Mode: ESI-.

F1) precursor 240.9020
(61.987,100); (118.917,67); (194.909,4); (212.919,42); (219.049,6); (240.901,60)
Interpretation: Likely inorganic or metal-containing ion. Elutes at 13.0 min. CE 30.

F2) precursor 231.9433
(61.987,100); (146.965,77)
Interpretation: Probably not a sample metabolite as such: salt cluster ion, N3O9Na2-. Elutes at 13.0 min. CE 30.

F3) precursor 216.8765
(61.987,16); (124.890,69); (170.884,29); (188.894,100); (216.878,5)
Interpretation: Likely inorganic or metal-containing ion. Elutes at 13.0 min. CE 30.

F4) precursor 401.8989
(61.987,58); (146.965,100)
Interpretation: Likely inorganic or metal-containing ion. Elutes at 13.0 min. CE 30.

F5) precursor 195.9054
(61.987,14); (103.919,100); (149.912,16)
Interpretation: Likely inorganic or metal-containing ion. Elutes at 13.0 min. CE 30.

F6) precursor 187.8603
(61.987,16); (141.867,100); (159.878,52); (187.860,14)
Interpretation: Likely inorganic or metal-containing ion. Elutes at 13.0 min. CE 30.

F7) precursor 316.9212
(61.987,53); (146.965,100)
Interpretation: Likely inorganic or metal-containing ion. Elutes at 13.0 min. CE 30.

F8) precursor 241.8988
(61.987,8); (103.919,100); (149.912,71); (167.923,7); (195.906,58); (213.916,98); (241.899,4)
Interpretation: Likely inorganic or metal-containing ion. Elutes at 13.0 min. CE 30.

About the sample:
Organism: Arabidopsis thaliana
Instrument: Thermo Q Exactive HF hybrid Orbitrap
Sample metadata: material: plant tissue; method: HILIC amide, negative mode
Project: Arabidopsis Nit1 knockout metabolomics
